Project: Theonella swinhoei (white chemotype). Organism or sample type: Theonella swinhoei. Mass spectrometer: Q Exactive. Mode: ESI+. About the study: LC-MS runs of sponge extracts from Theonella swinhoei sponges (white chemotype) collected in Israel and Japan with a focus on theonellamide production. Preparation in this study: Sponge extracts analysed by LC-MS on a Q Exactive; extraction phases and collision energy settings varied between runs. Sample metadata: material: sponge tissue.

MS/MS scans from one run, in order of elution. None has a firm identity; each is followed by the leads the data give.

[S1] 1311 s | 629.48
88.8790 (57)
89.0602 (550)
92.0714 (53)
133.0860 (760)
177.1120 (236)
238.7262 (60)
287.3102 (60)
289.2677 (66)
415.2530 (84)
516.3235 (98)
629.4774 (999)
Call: Low-mass fragments fit 133.0860 C6H13O3+, 92.0714 C3H10NO2+, 89.0602 C4H9O2+. No confident formula. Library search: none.

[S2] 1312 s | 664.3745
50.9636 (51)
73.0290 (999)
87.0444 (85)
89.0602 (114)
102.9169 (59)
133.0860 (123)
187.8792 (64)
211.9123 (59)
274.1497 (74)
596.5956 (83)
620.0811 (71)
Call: Low-mass fragments fit 133.0860 C6H13O3+, 89.0602 C4H9O2+, 87.0444 C4H7O2+, 73.0290 C3H5O2+. No confident formula. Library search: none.

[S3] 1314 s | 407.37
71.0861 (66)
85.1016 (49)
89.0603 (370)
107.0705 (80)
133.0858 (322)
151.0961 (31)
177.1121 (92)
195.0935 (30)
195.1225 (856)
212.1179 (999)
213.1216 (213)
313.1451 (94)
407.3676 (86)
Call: Low-mass fragments fit 107.0705 C4H11O3+, 89.0603 C4H9O2+, 71.0861 C5H11+. No confident formula. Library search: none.

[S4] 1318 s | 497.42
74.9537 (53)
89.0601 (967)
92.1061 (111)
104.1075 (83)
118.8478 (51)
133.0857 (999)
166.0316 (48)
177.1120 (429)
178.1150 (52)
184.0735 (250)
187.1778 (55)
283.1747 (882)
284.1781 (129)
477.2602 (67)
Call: Low-mass fragments fit 104.1075 C5H14NO+, 89.0601 C4H9O2+. No confident formula. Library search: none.

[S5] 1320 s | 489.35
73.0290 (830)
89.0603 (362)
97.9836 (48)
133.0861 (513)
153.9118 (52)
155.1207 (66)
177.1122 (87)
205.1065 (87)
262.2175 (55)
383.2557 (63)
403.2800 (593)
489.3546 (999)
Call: Low-mass fragments fit 133.0861 C6H13O3+, 89.0603 C4H9O2+, 73.0290 C3H5O2+. No confident formula. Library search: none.

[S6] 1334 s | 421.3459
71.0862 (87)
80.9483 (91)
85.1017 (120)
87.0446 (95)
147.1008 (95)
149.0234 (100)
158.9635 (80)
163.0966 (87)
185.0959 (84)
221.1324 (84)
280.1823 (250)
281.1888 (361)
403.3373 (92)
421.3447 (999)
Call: Low-mass fragments fit 87.0446 C4H7O2+, 85.1017 C6H13+, 71.0862 C5H11+. No confident formula. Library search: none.

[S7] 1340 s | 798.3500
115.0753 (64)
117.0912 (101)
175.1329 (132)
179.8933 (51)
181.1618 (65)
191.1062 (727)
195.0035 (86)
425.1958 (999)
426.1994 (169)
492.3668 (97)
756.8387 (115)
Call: Low-mass fragments fit 117.0912 C6H13O2+, 115.0753 C6H11O2+. No confident formula. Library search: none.

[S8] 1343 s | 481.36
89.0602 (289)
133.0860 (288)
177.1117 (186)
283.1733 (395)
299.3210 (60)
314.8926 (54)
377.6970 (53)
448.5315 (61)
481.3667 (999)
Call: Low-mass fragments fit 133.0860 C6H13O3+, 89.0602 C4H9O2+. No confident formula. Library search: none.

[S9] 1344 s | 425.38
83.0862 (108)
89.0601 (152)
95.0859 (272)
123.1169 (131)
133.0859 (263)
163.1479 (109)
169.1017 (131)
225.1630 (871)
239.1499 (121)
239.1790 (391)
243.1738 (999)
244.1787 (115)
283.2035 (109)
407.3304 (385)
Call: Low-mass fragments fit 169.1017 C13H13+, 123.1169 C9H15+, 95.0859 C7H11+, 89.0601 C4H9O2+, 83.0862 C6H11+. No confident formula. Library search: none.

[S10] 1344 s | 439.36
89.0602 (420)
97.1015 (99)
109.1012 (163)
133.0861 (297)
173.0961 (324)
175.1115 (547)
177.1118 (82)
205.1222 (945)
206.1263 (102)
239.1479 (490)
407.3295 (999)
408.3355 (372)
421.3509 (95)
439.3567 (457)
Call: Low-mass fragments fit 133.0861 C6H13O3+, 109.1012 C8H13+, 97.1015 C7H13+, 89.0602 C4H9O2+. No confident formula. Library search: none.

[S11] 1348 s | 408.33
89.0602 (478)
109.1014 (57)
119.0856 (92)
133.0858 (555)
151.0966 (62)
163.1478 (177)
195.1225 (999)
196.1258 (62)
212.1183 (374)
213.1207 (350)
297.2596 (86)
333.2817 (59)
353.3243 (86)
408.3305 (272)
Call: Low-mass fragments fit 119.0856 C9H11+, 109.1014 C8H13+, 89.0602 C4H9O2+. No confident formula. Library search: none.

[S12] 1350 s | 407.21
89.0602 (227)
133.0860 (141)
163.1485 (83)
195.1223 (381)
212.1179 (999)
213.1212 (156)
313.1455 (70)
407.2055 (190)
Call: Low-mass fragments fit 163.1485 C12H19+, 133.0860 C6H13O3+, 89.0602 C4H9O2+. No confident formula. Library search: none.

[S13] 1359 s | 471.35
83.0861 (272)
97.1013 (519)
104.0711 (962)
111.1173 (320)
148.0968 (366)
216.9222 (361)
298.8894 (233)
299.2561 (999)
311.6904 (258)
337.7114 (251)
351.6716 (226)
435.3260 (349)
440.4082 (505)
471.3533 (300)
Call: Low-mass fragments fit 148.0968 C6H14NO3+, 111.1173 C8H15+, 104.0711 C4H10NO2+, 97.1013 C7H13+, 83.0861 C6H11+. No confident formula. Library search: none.

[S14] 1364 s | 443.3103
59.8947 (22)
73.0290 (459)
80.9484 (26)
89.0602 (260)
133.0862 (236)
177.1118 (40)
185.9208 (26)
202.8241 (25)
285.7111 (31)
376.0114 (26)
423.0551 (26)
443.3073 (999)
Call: Low-mass fragments fit 133.0862 C6H13O3+, 89.0602 C4H9O2+, 73.0290 C3H5O2+. No confident formula. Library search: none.

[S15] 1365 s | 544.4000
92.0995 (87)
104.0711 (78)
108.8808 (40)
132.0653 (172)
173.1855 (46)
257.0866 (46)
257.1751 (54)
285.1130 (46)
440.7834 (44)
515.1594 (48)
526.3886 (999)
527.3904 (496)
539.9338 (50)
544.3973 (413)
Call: Low-mass fragments fit 132.0653 C5H10NO3+, 104.0711 C4H10NO2+. No confident formula. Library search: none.
